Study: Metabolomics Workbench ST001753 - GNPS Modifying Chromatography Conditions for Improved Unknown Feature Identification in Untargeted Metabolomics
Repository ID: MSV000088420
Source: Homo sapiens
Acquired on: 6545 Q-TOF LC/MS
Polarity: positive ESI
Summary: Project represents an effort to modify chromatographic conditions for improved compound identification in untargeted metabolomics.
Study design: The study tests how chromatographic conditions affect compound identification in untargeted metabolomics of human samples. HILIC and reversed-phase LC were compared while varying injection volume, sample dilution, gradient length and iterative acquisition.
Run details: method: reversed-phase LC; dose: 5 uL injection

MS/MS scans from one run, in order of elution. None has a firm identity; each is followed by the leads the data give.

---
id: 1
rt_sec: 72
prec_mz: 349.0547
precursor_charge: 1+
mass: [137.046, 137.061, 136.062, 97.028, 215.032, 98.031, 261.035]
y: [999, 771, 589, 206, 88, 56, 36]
[M+H]+ of C10H13N4O8P; best candidate, uncertain: Inosine-5'-monophosphate, O=c1nc[nH]c2c1ncn2C1OC(COP(=O)(O)O)C(O)C1O.

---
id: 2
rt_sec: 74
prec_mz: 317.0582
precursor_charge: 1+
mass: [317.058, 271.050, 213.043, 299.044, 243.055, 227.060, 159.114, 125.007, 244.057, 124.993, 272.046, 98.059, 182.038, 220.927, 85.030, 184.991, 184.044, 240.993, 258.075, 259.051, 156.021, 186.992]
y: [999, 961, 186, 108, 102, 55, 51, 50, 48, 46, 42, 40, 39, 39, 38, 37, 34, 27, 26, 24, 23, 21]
Mass differences fit CH2O2 to 271.050, C2H2O3 to 243.055. No formula scored well. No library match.

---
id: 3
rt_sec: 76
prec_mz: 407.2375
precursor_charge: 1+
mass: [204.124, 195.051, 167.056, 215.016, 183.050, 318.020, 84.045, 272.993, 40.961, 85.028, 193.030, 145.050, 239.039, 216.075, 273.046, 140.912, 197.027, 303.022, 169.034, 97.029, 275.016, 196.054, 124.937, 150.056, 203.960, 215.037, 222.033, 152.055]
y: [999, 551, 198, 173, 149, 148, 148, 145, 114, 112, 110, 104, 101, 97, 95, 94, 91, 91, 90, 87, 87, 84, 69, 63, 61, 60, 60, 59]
The ion at 204.124 would be the monomer if this is a proton-bound dimer. Fragments with one fitting formula: 97.029 C5H5O2+, 85.028 C4H5O2+, 84.045 C4H6NO+. No formula scored well. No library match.

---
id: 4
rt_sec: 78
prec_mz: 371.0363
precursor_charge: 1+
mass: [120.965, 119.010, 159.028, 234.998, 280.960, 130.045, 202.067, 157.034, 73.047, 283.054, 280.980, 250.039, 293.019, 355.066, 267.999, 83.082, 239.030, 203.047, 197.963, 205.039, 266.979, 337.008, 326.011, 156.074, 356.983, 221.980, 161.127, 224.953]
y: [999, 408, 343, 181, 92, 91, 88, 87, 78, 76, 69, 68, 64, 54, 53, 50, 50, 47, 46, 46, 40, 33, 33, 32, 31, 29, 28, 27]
Ion formula C10H13N4NaO8P+; adduct and structure open. Some main peaks are unassigned, so the spectrum may be mixed.

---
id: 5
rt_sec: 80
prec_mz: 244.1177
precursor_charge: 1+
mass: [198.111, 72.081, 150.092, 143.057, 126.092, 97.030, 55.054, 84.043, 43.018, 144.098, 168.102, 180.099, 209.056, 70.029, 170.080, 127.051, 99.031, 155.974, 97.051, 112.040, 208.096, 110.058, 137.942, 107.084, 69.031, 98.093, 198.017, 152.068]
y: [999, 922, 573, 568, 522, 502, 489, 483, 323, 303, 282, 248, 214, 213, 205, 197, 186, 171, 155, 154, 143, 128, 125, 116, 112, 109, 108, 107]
ion: ["C10H16NO3+ (loss of CH2O2)", "C4H10N+", null, null, null, null, "C4H7+", "C4H6NO+", "C2H3O+", null, null, null, null, "C3H4NO+", "C8H12NO3+ (loss of C3H6O2)", null, null, null, null, null, "C11H14NO3+ (loss of 2 H2O)", "C6H8NO+", null, null, null, null, null, null]
Ion C11H18NO5+, likely [M+H]+ of C11H17NO5; structure open. Confidence 0.84.

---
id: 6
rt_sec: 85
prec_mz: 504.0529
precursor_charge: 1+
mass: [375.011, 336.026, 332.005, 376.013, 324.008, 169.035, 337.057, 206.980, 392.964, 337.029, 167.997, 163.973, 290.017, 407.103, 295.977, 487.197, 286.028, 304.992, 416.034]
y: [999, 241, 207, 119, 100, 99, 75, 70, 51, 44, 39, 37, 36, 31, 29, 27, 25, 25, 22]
No formula scored well. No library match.

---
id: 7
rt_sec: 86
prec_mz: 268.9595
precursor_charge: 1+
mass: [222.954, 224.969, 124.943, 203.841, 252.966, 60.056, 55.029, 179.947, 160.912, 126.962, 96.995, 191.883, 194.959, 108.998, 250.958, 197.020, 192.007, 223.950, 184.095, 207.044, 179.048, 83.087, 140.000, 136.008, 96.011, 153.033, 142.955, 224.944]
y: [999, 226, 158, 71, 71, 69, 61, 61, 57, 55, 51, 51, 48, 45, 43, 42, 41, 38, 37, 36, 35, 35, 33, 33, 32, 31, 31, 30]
Mass differences fit CO2 to 224.969. Fragments with one fitting formula: 55.029 C2H3N2+. No formula scored well. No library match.

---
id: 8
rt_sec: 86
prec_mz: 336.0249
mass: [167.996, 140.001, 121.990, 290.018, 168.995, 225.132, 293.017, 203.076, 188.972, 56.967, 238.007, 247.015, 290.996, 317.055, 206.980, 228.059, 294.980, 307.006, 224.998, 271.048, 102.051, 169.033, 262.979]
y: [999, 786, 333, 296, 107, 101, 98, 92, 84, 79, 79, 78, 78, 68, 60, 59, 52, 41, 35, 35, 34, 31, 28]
Mass differences fit CH2O2 to 290.018. No formula scored well. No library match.
